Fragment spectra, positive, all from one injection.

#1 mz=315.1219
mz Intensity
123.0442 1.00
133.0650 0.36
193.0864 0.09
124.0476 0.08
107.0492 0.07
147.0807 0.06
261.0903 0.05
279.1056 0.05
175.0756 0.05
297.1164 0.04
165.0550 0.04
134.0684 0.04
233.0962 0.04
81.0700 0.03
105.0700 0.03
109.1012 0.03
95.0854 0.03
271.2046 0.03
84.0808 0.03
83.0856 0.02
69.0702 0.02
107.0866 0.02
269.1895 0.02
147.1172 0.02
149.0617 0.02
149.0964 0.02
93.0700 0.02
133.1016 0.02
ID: Likely formula C18H18O5 ([M+H]+, ion C18H19O5+). Likely class: Furanoid lignans. Confidence 0.83. Elutes at 3.4 min.
Ranked candidates for C18H18O5 [M+H]+: 4-Hydroxyenterolactone, O=C1OCC(Cc2cccc(O)c2)C1Cc1ccc(O)c(O)c1 (0.22); something else (0.78)

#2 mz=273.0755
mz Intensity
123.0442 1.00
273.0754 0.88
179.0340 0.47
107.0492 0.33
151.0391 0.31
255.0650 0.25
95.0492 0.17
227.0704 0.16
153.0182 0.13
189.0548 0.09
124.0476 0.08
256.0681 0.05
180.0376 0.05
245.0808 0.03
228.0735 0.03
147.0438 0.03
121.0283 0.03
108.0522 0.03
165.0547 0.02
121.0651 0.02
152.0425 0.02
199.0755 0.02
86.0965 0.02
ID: Precursor loses H2O to 255.0650, CH2O2 to 227.0704. [M+H]+ of C15H12O5; best candidate, uncertain: BIDD:ER0071, O=C1c2c(O)cc(O)cc2OCC1c1ccc(O)cc1. Likely class: Isoflavonoids. Confidence 0.52. Elutes at 3.6 min.
Ranked candidates for C15H12O5 [M+H]+: BIDD:ER0071, O=C1c2c(O)cc(O)cc2OCC1c1ccc(O)cc1 (0.52); 6-Hydroxydihydrodaidzein, O=C1c2cc(O)c(O)cc2OCC1c1ccc(O)cc1 (0.18); 8-Hydroxydihydrodaidzein, O=C1c2ccc(O)c(O)c2OCC1c1ccc(O)cc1 (0.05); 7,8-dihydroxy-3-(4-hydroxyphenyl)-3,4-dihydrochromen-2-one, O=C1Oc2c(ccc(O)c2O)CC1c1ccc(O)cc1 (0.04); something else (0.21)

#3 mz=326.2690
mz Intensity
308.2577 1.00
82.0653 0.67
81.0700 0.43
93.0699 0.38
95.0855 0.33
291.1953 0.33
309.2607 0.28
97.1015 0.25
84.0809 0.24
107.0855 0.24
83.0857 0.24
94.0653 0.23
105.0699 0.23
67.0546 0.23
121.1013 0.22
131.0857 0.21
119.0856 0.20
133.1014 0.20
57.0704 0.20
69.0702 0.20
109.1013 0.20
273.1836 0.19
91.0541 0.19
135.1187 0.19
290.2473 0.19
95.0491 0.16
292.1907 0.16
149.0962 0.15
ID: Precursor loses H2O to 308.2577, 2 H2O to 290.2473. Tentatively the lipid SPB 19:3;O3 (C19H35NO3, [M+H]+). Confidence 0.72. Elutes at 3.3 min.

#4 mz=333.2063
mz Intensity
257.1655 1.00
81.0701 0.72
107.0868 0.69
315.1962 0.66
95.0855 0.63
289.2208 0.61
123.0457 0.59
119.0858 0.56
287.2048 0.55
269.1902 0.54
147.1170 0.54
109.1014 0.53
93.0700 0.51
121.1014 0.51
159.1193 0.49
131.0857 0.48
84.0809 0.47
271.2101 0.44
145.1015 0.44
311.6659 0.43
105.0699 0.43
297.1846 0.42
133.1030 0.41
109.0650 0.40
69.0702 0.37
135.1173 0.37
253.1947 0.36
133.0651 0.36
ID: Precursor loses H2O to 315.1962, 2 H2O to 297.1846, CH2O2 + H2O to 269.1902. Fragments with one fitting formula: 147.1170 C11H15+, 119.0858 C9H11+, 107.0868 C8H11+, 95.0855 C7H11+, 81.0701 C6H9+. No formula scored well. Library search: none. Elutes at 3.4 min.

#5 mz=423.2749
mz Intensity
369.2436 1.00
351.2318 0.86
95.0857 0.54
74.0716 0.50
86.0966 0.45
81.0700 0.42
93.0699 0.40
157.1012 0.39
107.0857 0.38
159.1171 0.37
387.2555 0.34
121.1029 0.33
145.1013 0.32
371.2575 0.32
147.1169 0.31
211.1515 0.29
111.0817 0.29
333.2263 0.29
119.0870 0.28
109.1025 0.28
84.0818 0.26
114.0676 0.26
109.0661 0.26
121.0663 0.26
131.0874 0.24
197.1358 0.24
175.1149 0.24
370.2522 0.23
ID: Precursor loses 2 H2O to 387.2555, 3 H2O to 369.2436. Fragments with one fitting formula: 95.0857 C7H11+, 93.0699 C7H9+, 86.0966 C5H12N+, 81.0700 C6H9+, 74.0716 C2H8N3+. Commonly read as 86.0966 (leucine or isoleucine immonium), though other structures fit. Tentative formulas, best first: C25H35N4O2+ (score 0.12, explains 87%). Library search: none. Elutes at 3.4 min.

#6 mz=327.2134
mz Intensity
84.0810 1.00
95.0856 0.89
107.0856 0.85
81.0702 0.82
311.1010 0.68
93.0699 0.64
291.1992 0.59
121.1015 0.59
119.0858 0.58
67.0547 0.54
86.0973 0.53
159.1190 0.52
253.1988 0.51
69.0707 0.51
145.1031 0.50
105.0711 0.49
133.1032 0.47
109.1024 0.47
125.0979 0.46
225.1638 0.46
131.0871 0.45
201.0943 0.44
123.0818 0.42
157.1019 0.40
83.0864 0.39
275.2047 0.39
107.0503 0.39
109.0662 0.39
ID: Fragments with one fitting formula: 107.0856 C8H11+, 95.0856 C7H11+, 93.0699 C7H9+, 84.0810 C5H10N+, 81.0702 C6H9+. Commonly read as 84.0810 (lysine or pipecolate immonium), though other structures fit. No formula scored well. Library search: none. Elutes at 3.4 min.

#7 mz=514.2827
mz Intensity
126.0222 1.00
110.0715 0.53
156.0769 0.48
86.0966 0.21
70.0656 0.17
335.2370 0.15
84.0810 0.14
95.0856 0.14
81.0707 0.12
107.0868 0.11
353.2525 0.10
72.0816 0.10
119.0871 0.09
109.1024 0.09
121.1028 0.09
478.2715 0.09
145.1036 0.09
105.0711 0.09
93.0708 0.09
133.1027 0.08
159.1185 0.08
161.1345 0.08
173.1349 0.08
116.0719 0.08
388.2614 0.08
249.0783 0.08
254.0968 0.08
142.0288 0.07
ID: Likely formula C26H43NO7S ([M+H]+, ion C26H44NO7S+). Likely class: Steroids and steroid derivatives. A better scan would help confirm this. Confidence 0.75. Elutes at 3.5 min.
Ranked candidates for C26H43NO7S [M+H]+: 7-oxo-taurodeoxycholate, CC(CCC(=O)NCCS(=O)(=O)O)C1CCC2C3C(=O)CC4CC(O)CCC4(C)C3CC(O)C12C (0.09); CC(CCC(=O)NCCS(=O)(=O)O)C1CCC2C3C(=O)C(O)C4CC(O)CCC4(C)C3CCC12C (in silico) (0.05); something else (0.86)

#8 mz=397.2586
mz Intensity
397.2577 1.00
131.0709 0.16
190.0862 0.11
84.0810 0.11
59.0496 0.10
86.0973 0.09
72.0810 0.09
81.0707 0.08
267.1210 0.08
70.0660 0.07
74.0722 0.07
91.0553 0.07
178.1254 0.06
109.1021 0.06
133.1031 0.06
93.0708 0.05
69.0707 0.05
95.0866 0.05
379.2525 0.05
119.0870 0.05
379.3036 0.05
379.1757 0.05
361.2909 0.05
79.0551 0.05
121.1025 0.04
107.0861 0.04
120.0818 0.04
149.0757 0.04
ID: Fragments with one fitting formula: 86.0973 C5H12N+, 84.0810 C5H10N+, 81.0707 C6H9+, 72.0810 C4H10N+, 59.0496 C3H7O+. Commonly read as 86.0973 (leucine or isoleucine immonium), 84.0810 (lysine or pipecolate immonium), though other structures fit. No formula scored well. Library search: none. Elutes at 3.4 min.

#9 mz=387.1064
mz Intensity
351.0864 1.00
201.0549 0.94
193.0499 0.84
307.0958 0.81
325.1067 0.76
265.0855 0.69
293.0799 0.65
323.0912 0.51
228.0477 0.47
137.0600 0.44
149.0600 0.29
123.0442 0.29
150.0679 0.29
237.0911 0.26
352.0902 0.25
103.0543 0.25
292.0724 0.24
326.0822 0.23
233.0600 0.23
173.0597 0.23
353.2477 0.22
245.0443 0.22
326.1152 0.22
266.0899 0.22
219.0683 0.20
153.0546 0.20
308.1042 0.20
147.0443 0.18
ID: Precursor loses 2 H2O to 351.0864, CH2O2 + H2O to 323.0912. Tentatively DCA-CC, COc1cc(C2Oc3c(OC)cc(C=CC(=O)O)cc3C2C(=O)O)ccc1O or a related isomer (C20H18O8, [M+H]+). Confidence 0.68. Elutes at 3.4 min.
Ranked candidates for C20H18O8 [M+H]+: DCA-CC, COc1cc(C2Oc3c(OC)cc(C=CC(=O)O)cc3C2C(=O)O)ccc1O (0.15); COc1cc(C=C(C(=O)O)C(=Cc2ccc(O)c(OC)c2)C(=O)O)ccc1O (0.12); something else (0.73)

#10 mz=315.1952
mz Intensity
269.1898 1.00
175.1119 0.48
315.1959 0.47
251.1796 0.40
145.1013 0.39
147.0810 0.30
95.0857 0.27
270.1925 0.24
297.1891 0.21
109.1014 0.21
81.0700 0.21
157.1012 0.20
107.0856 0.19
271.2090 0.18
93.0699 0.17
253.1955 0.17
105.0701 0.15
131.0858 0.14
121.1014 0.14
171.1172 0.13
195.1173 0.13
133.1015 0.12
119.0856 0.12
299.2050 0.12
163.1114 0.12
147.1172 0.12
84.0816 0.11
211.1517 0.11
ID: Precursor loses CH2O2 to 269.1898, CH2O2 + H2O to 251.1796. Fragments with one fitting formula: 157.1012 C12H13+, 145.1013 C11H13+, 109.1014 C8H13+, 95.0857 C7H11+, 81.0700 C6H9+. No formula scored well. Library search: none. Elutes at 3.5 min.

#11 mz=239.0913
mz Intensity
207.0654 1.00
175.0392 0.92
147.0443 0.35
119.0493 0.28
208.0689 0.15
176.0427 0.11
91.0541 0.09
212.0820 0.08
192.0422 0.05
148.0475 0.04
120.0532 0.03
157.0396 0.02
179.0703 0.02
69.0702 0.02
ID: Precursor loses CH4O to 207.0654. Likely Methyl sinapate, COC(=O)C=Cc1cc(OC)c(O)c(OC)c1 (C12H14O5, [M+H]+). Likely class: Cinnamic acids and derivatives. Confidence 0.76. Elutes at 3.5 min.
Ranked candidates for C12H14O5 [M+H]+: Methyl sinapate, COC(=O)C=Cc1cc(OC)c(O)c(OC)c1 (0.76); methyl 5-hydroxy-4-methoxy-2-(1-methoxyethenyl)benzoate, C=C(OC)c1cc(OC)c(O)cc1C(=O)OC (0.07); something else (0.17)

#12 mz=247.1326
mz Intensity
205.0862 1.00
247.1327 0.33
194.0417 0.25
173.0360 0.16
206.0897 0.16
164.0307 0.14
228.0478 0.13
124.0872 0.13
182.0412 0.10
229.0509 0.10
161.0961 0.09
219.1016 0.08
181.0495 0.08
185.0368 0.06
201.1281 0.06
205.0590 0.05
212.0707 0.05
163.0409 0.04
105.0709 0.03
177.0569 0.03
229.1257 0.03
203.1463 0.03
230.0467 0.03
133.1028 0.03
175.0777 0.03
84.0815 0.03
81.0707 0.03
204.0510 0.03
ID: Precursor loses C3H6 to 205.0862. Ion formula probably C15H19O3+. Confidence 0.69. Elutes at 3.4 min.

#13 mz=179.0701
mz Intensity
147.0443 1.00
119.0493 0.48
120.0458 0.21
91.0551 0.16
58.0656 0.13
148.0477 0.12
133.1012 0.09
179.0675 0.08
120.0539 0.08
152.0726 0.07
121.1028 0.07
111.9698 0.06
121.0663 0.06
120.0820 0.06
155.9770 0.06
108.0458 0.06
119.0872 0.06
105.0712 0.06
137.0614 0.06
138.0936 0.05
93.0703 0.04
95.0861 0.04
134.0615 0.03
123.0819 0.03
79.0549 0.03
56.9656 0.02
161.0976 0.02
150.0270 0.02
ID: Precursor loses CH4O to 147.0443, C2H4O2 to 119.0493. Ion formula probably C10H11O3+. Possibly formed in the source. Confidence 0.71. Elutes at 3.5 min.

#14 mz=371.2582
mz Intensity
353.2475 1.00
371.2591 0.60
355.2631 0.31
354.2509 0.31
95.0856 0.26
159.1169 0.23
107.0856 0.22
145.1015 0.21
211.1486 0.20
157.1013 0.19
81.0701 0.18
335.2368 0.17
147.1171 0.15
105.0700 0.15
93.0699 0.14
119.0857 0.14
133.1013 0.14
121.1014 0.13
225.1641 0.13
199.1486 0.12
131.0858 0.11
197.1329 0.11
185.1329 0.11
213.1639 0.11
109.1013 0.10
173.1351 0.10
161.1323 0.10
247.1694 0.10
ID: Precursor loses H2O to 353.2475, 2 H2O to 335.2368. Likely formula C24H38O5 ([M+H-2H2O]+, ion C24H35O3+). Likely class: Steroids and steroid derivatives. Confidence 0.82. Elutes at 3.4 min.

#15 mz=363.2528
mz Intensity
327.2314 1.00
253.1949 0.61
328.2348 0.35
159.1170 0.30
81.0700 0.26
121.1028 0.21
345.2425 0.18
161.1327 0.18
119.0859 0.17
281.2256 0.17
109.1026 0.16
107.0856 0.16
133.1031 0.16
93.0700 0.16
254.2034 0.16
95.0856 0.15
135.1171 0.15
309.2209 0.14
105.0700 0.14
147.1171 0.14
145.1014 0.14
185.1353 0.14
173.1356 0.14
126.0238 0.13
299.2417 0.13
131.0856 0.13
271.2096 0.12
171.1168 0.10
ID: Precursor loses H2O to 345.2425, 2 H2O to 327.2314, 3 H2O to 309.2209. Likely formula C22H34O4 ([M+H]+, ion C22H35O4+). Likely class: Steroids and steroid derivatives. Confidence 0.82. Elutes at 3.5 min.
Ranked candidates: Dinorhyocholic acid, CC(C(=O)O)C1CCC2C3C(O)C(O)C4CC(O)CCC4(C)C3CCC12C as [M+H-H2O]+ (0.12); CC1C(=O)OC2CC3C4CCC5CC(O)C(O)CC5(C)C4CCC3(C)C21 as [M+H]+ (0.09); CC(C(=O)O)C1CCC2C3CCC4CC(O)CCC4(C)C3C(=O)CC12C as [M+H]+ (0.08); Dinoravicholic acid, CC(C(=O)O)C1C(O)CC2C3C(O)CC4CC(O)CCC4(C)C3CCC21C as [M+H-H2O]+ (0.07); something else (0.64)

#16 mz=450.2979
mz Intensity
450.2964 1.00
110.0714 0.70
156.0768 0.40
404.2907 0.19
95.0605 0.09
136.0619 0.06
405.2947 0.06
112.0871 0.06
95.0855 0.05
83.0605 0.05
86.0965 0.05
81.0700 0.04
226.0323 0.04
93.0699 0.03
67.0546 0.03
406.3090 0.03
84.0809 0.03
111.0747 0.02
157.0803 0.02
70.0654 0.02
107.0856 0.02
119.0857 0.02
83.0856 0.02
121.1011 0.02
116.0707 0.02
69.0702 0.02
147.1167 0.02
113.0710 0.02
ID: Precursor loses CH2O2 to 404.2907. Likely formula C24H39N3O5 ([M+H]+, ion C24H40N3O5+). Likely class: Carboxylic acids and derivatives. A better scan would help confirm this. Confidence 0.72. Elutes at 3.3 min.

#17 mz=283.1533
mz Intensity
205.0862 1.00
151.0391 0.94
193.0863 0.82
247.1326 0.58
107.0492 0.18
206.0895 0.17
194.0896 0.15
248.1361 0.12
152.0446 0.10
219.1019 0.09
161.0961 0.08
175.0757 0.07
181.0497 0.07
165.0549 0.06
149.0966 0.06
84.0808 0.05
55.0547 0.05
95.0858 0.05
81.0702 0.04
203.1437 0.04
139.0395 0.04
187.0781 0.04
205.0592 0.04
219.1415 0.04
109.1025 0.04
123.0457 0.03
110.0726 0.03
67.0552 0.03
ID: Precursor loses 2 H2O to 247.1326. Likely formula C15H22O5 ([M+H]+, ion C15H23O5+). Confidence 0.87. Elutes at 3.4 min.

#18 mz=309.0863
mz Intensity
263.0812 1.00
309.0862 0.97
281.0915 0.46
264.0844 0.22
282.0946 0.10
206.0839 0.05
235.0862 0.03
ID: Precursor loses CO to 281.0915, CH2O2 to 263.0812. Likely Flazin, O=C(O)c1cc2c([nH]c3ccccc32)c(-c2ccc(CO)o2)n1 (C17H12N2O4, [M+H]+). Confidence 0.75. Elutes at 3.3 min.
Ranked candidates for C17H12N2O4 [M+H]+: Flazin, O=C(O)c1cc2c([nH]c3ccccc32)c(-c2ccc(CO)o2)n1 (0.75); something else (0.25)

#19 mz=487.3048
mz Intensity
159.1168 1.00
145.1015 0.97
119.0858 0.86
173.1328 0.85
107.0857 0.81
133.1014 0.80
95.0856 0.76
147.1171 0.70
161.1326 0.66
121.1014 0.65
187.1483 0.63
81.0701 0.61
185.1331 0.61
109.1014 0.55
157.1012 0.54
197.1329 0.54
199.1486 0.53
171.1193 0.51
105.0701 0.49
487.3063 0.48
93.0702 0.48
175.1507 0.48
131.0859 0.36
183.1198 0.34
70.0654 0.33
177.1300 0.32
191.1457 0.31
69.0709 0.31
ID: Fragments with one fitting formula: 173.1328 C13H17+, 159.1168 C12H15+, 145.1015 C11H13+, 119.0858 C9H11+, 107.0857 C8H11+. No formula scored well. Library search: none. Elutes at 3.5 min.

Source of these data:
Species: Mus musculus
Acquired on: Q-Exactive
Preparation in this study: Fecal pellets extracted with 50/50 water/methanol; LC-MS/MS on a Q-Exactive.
Material: feces
Latitude and longitude as deposited: 32.84 N, 117.26 W
Genotype: LDLR knockout
Time: collection 1
Setting: In chamber
Extract: 50/50 water/methanol
Medium: high-fat diet
Treatment: intermittent hypoxia (IHH)
Cage: 9
Dose: 4 weeks
Project: Mouse Fecal Metabolites
Accession: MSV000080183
